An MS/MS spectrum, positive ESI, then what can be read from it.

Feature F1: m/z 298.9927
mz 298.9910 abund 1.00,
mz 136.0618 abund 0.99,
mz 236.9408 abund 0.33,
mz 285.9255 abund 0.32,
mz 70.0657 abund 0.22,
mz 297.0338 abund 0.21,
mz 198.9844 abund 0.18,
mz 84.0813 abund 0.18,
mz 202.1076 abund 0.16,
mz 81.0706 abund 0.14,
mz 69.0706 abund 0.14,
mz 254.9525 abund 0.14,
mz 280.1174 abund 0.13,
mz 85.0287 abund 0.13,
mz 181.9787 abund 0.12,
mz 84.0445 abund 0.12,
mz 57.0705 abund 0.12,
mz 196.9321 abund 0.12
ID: Small ions: 85.0287 C4H5O2+, 84.0813 C5H10N+, 84.0445 C4H6NO+, 81.0706 C6H9+, 70.0657 C4H8N+, 69.0706 C5H9+, 57.0705 C4H9+. It comes off at 0.7 min.

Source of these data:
Organism: Mus musculus
MS platform: Q Exactive
Run details: extract: methanol-water (1:1); material: heart slices; latitude and longitude as deposited: 35.19 N, 97.44 W; method: C8 column, positive mode, Q Exactive
Data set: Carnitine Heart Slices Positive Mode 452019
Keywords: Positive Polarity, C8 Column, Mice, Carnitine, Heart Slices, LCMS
